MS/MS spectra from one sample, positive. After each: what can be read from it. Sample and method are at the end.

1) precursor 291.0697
Mz=70.0657; abundance=4; annotation=C4H8N+ | Mz=118.0864; abundance=4 | Mz=132.0769; abundance=2 | Mz=136.0481; abundance=2 | Mz=159.0277; abundance=100; annotation=C5H4N4NaO+ | Mz=160.0317; abundance=5
Mz=169.9859; abundance=11 | Mz=170.0324; abundance=3 | Mz=175.0017; abundance=13 | Mz=291.0718; abundance=16; annotation=precursor
Assignment: [M+Na]+ of C10H12N4O5, probably Inosine, O=c1nc[nH]c2c1ncn2C1OC(CO)C(O)C1O. (p = 0.74). RT = 0.3 min.
Ranked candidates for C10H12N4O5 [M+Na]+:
  Inosine, O=c1nc[nH]c2c1ncn2C1OC(CO)C(O)C1O 0.74
  Allopurinol riboside, OCC1OC(n2ncc3c(O)ncnc32)C(O)C1O 0.04
  not listed 0.22

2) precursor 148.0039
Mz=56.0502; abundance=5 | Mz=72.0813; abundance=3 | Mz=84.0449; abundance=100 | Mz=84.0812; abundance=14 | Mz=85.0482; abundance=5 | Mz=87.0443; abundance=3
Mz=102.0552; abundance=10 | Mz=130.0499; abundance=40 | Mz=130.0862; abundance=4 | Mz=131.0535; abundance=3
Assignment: Ion formula probably C2H7NNaO3S+. The call may need more than this one scan. Much of the strong signal is not assigned to this ion. RT = 0.4 min

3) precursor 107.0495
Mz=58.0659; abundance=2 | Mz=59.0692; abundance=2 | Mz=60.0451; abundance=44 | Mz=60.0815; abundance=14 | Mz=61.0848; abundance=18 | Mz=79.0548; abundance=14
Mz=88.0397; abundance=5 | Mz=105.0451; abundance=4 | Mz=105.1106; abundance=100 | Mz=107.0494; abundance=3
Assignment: Ion formula probably C7H7O+. May be an in-source fragment. Much of the strong signal is not assigned to this ion. RT = 0.4 min

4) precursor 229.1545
Mz=58.0658; abundance=5; annotation=C3H8N+ | Mz=60.0815; abundance=7; annotation=C3H10N+ protonated trimethylamine | Mz=70.0657; abundance=29; annotation=C4H8N+ pyrrolinium (proline/pyrrolidine immonium) | Mz=114.0552; abundance=3; annotation=C5H8NO2+ | Mz=114.0915; abundance=1; annotation=C6H12NO+ | Mz=124.0757; abundance=3; annotation=C7H10NO+
Mz=142.0862; abundance=28; annotation=C7H12NO2+ (loss of C4H9NO) | Mz=143.0898; abundance=2 | Mz=170.0811; abundance=1; annotation=C8H12NO3+ (loss of C3H9N) | Mz=229.1544; abundance=100; annotation=precursor
Assignment: [M]+ of C11H21N2O3, probably Tmap, CC(C(=O)N1CCCC1C(=O)[O-])[N+](C)(C)C. (p = 0.70). RT = 0.4 min.
Ranked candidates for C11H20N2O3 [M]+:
  Tmap, CC(C(=O)N1CCCC1C(=O)[O-])[N+](C)(C)C 0.70
  not listed 0.30

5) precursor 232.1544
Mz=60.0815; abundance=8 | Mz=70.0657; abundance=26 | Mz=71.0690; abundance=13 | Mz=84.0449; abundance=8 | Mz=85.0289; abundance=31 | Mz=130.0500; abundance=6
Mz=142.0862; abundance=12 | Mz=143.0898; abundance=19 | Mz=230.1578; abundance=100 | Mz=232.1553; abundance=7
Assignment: The ion is C11H22NO4+. A better scan would help confirm this. Much of the strong signal is not assigned to this ion. RT = 0.4 min

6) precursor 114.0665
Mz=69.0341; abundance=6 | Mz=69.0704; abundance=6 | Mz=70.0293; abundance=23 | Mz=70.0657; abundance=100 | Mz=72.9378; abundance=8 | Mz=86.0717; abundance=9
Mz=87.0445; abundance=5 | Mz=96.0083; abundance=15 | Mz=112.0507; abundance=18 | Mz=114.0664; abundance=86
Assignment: Likely formula C4H7N3O ([M+H]+, ion C4H8N3O+). RT = 0.5 min

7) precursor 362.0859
Mz=70.0658; abundance=6; annotation=C4H8N+ | Mz=81.0340; abundance=10; annotation=C5H5O+ | Mz=84.0813; abundance=6; annotation=C5H10N+ | Mz=86.0968; abundance=10; annotation=C5H12N+ | Mz=97.0287; abundance=11; annotation=C5H5O2+ | Mz=136.0617; abundance=100
Mz=152.0566; abundance=38 | Mz=163.9779; abundance=7 | Mz=344.9736; abundance=8 | Mz=362.0858; abundance=7; annotation=precursor
Assignment: Likely formula C11H16N5O7P ([M+H]+, ion C11H17N5O7P+). (p = 0.94). RT = 0.5 min.
Ranked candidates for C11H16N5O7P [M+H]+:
  COP(=O)(O)OCC1OC(n2cnc3c(N)ncnc32)C(O)C1O 0.30
  COP(=O)(O)OC1C(CO)OC(n2cnc3c(N)ncnc32)C1O 0.04
  not listed 0.66

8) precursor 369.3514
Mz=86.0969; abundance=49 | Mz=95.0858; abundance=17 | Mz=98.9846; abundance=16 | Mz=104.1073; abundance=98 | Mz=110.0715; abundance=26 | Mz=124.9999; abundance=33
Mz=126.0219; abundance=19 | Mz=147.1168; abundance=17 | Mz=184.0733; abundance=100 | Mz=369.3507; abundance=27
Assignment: Low-mass fragments fit 147.1168 C11H15+, 110.0715 C5H8N3+, 104.1073 C5H14NO+, 95.0858 C7H11+, 86.0969 C5H12N+. No confident formula. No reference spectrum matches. RT = 0.5 min

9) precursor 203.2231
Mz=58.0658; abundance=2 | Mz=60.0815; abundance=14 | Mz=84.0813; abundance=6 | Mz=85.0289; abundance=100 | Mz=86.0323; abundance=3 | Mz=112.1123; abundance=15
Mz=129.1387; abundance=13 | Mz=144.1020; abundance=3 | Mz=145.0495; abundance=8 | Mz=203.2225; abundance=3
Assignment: The ion is C10H27N4+. Much of the strong signal is not assigned to this ion. RT = 0.5 min

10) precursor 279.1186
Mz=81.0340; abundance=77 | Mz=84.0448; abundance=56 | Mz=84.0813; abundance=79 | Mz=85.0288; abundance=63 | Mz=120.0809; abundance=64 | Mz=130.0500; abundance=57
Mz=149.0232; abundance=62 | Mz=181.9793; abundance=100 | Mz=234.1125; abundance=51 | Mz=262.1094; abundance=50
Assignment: Low-mass fragments fit 130.0500 C5H8NO3+, 85.0288 C4H5O2+, 84.0813 C5H10N+, 84.0448 C4H6NO+, 81.0340 C5H5O+. No confident formula. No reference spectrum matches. RT = 0.6 min

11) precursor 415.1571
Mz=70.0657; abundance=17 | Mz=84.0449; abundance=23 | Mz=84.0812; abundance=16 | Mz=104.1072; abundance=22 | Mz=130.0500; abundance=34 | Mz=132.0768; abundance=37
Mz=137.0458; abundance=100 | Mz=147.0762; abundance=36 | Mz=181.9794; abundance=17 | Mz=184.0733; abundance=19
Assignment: Low-mass fragments fit 147.0762 C5H11N2O3+, 130.0500 C5H8NO3+, 104.1072 C5H14NO+, 84.0812 C5H10N+, 84.0449 C4H6NO+, 70.0657 C4H8N+. No confident formula. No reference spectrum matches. RT = 0.6 min

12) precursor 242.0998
Mz=58.0658; abundance=4; annotation=C3H8N+ | Mz=84.0813; abundance=3; annotation=C5H10N+ | Mz=98.9845; abundance=10 | Mz=109.0286; abundance=4; annotation=C6H5O2+ | Mz=112.0373; abundance=6; annotation=C3H7NNaO2+ | Mz=112.0507; abundance=13
Mz=153.0520; abundance=5; annotation=C6H10NaO3+ (loss of C3H7NO2) | Mz=224.0884; abundance=6 | Mz=240.1015; abundance=11 | Mz=242.0996; abundance=100; annotation=precursor
Assignment: Ion formula probably C9H17NNaO5+. A better scan would help confirm this. (p = 0.68). RT = 0.6 min.
Ranked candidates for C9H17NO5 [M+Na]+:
  pantothenic acid, CC(C)(CO)C(O)C(=O)NCCC(=O)O 0.15
  not listed 0.85

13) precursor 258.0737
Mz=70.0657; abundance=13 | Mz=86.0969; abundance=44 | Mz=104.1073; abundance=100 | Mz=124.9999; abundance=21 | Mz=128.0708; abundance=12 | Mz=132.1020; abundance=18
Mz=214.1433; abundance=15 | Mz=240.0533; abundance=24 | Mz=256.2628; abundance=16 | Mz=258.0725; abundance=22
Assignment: Low-mass fragments fit 104.1073 C5H14NO+, 86.0969 C5H12N+, 70.0657 C4H8N+. Tentative formulas, best first: C7H17NO7P+, score 0.25. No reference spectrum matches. RT = 0.6 min

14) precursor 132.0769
Mz=74.0243; abundance=2 | Mz=84.0448; abundance=7 | Mz=86.0969; abundance=37 | Mz=87.0558; abundance=3 | Mz=87.1002; abundance=2 | Mz=90.0554; abundance=100; annotation=C3H8NO2+ (loss of CH2N2)
Mz=91.0586; abundance=4 | Mz=114.0664; abundance=2 | Mz=132.0768; abundance=58; annotation=precursor
Assignment: [M+H]+ of C4H9N3O2, probably Creatine, CN(CC(=O)O)C(=N)N. (p = 0.88). RT = 0.6 min.
Ranked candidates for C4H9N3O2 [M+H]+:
  Creatine, CN(CC(=O)O)C(=N)N 0.88
  not listed 0.12

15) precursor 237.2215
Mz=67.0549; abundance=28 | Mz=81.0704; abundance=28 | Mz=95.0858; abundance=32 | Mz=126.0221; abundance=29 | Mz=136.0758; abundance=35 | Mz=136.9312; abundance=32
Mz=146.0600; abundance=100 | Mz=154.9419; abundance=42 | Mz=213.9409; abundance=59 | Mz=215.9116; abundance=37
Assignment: Low-mass fragments fit 95.0858 C7H11+, 81.0704 C6H9+, 67.0549 C5H7+. No confident formula. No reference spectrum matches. RT = 0.6 min

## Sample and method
Organism: Mus musculus
MS platform: Q Exactive
Latitude and longitude as deposited: 35.19 N, 97.44 W
Method: C8 column, positive mode, Q Exactive
Extract: methanol-water (1:1)
Material: heart slices
Study: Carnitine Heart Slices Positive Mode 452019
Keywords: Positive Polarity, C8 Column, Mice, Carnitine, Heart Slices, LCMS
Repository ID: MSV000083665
